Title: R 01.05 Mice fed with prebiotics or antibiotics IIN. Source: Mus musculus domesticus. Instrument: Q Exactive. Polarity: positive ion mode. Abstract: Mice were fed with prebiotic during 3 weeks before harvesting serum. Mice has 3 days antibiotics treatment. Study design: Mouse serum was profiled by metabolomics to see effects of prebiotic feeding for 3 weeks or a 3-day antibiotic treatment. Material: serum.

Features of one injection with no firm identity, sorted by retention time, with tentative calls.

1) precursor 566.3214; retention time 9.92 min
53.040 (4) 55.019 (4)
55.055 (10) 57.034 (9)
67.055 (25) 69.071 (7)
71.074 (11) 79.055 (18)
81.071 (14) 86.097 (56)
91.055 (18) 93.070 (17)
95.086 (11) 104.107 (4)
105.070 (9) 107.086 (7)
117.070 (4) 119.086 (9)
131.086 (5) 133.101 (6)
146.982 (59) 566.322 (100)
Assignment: A weak lead: LPC 20:4, C28H50NO7P, [M+Na]+.
Peaks: 566.322 = C28H50NNaO7P+ precursor | 146.982 = C2H5NaO4P+ | 133.101 = C10H13+ | 131.086 = C10H11+ | 119.086 = C9H11+ | 117.070 = C9H9+ | 107.086 = C8H11+ | 105.070 = C8H9+ | 104.107 = C5H14NO+ | 95.086 = C7H11+ | 93.070 = C7H9+ | 91.055 = C7H7+ | 86.097 = C5H12N+ | 81.071 = C6H9+ | 79.055 = C6H7+ | 69.071 = C5H9+ | 67.055 = C5H7+ | 57.034 = C3H5O+ | 55.055 = C4H7+ | 55.019 = C3H3O+ | 53.040 = C4H5+

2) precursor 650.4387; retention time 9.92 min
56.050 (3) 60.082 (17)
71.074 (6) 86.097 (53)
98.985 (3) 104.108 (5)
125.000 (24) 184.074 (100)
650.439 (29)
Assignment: Probably PC 25:1;O, C33H65NO9P, as [M]+.
Peaks: 650.439 = C33H65NO9P+ precursor | 184.074 = C5H15NO4P+ | 125.000 = C2H6O4P+ | 104.108 = C5H14NO+ | 86.097 = C5H12N+ | 60.082 = C3H10N+

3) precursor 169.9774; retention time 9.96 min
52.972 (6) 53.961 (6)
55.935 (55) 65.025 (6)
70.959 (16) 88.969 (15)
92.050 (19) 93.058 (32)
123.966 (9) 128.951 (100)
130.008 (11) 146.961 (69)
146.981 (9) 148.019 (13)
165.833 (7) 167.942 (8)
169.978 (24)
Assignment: Reads as inorganic or metal-containing ion.

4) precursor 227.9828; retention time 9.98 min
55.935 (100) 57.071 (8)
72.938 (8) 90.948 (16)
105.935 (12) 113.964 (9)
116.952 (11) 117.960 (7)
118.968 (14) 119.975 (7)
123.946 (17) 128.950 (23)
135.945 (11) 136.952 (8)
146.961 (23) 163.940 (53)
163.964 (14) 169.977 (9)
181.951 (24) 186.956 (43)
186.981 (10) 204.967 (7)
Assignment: Reads as inorganic or metal-containing ion.

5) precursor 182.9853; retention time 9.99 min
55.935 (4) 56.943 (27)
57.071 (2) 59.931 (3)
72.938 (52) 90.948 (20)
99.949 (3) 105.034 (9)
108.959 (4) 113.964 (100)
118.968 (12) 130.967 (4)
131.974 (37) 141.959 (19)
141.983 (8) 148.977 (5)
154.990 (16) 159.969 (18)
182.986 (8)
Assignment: Reads as inorganic or metal-containing ion.

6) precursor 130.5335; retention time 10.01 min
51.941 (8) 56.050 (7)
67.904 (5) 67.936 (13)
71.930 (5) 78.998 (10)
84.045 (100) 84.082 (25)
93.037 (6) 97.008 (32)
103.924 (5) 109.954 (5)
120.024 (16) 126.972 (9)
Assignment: No annotation.

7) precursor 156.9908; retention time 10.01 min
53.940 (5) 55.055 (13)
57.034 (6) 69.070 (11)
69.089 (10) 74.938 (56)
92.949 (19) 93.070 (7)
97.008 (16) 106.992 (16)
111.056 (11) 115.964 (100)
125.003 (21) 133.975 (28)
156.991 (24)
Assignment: Reads as inorganic or metal-containing ion. A better scan would help confirm this.

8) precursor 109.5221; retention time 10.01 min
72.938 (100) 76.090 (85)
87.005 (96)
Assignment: Reads as inorganic or metal-containing ion. A better scan would help confirm this.

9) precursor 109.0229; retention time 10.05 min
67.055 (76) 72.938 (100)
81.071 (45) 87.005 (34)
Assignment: Reads as inorganic or metal-containing ion. A better scan would help confirm this.

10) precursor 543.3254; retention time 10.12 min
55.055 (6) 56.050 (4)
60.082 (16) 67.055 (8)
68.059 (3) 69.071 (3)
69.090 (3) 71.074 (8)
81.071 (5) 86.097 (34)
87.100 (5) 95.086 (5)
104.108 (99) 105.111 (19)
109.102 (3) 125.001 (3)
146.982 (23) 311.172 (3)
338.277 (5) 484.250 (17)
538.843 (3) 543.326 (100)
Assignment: Probably LPC 18:2, C26H50NO7P, as [M+Na]+. What was isolated is the M+1 isotope of that ion.

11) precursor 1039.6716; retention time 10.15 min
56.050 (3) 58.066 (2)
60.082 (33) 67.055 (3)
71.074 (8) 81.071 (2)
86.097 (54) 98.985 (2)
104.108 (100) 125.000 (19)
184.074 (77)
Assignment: Ion formula probably C52H101N2O14P2+.
Peaks: 184.074 = C5H15NO4P+ | 125.000 = C2H6O4P+ | 104.108 = C5H14NO+ | 86.097 = C5H12N+ | 60.082 = C3H10N+

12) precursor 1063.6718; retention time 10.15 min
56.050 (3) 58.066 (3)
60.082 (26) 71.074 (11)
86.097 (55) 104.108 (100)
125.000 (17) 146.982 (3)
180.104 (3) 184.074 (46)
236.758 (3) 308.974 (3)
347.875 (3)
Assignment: Unknown.

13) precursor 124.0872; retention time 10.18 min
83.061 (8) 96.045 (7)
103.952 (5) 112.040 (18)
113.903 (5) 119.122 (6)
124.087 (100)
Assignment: Composition C6H10N3+; not identified further. A better scan would help confirm this.

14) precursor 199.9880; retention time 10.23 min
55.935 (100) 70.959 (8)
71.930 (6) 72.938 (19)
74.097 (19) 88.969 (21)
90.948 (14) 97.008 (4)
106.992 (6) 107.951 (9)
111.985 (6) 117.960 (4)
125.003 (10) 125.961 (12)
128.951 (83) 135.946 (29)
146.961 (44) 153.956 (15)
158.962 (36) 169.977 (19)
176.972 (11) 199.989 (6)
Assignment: Reads as inorganic or metal-containing ion.

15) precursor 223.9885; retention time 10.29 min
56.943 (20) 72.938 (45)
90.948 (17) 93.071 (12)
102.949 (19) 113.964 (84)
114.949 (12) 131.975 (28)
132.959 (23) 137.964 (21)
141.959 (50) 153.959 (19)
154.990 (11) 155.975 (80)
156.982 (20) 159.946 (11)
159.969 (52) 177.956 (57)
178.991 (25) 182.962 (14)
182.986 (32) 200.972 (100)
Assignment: Reads as inorganic or metal-containing ion.

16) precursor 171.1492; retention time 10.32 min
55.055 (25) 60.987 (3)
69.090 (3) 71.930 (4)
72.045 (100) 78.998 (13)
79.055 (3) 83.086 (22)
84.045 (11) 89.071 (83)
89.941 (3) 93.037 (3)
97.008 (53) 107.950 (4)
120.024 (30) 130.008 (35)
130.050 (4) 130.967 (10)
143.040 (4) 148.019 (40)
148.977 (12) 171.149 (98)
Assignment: C9H19N2O+; most likely C9H18N2O as [M+H]+. No structure assigned.
Peaks: 171.149 = C9H19N2O+ precursor | 89.071 = C3H9N2O+ | 84.045 = C4H6NO+ | 83.086 = C6H11+ | 72.045 = C3H6NO+ | 55.055 = C4H7+
Possible structures for C9H18N2O [M+H]+ (probability): 3-Cyclohexyl-1,1-dimethylurea, CN(C)C(=O)NC1CCCCC1 0.43 | not listed 0.57

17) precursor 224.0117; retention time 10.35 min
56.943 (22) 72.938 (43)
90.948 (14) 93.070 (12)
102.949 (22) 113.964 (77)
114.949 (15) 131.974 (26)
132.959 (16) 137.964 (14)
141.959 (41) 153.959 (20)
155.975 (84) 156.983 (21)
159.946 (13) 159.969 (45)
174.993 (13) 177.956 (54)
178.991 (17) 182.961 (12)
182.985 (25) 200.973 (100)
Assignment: Reads as inorganic or metal-containing ion.

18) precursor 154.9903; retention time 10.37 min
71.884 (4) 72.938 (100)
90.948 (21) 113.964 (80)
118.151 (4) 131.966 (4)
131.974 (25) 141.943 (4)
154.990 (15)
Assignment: Reads as inorganic or metal-containing ion.

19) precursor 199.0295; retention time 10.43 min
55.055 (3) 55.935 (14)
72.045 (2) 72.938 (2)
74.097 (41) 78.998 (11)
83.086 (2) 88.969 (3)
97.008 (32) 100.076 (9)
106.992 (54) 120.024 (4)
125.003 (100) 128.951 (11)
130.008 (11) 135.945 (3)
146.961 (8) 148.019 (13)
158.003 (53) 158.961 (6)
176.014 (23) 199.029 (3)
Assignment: Unknown.

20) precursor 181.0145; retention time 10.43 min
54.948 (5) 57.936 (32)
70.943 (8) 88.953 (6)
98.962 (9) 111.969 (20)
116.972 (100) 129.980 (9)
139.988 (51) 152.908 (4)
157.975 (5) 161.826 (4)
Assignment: Reads as inorganic or metal-containing ion.

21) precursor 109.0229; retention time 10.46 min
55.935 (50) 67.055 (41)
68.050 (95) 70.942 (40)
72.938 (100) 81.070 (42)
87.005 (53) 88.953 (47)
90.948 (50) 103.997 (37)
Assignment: Reads as inorganic or metal-containing ion. A better scan would help confirm this.

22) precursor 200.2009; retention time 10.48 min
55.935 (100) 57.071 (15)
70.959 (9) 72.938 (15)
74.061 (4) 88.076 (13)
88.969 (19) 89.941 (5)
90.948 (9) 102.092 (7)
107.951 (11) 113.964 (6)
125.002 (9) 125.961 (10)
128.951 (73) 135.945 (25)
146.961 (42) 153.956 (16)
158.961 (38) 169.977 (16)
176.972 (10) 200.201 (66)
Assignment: Composition C12H26NO+; not identified further. Some main peaks are unassigned, so the spectrum may be mixed.
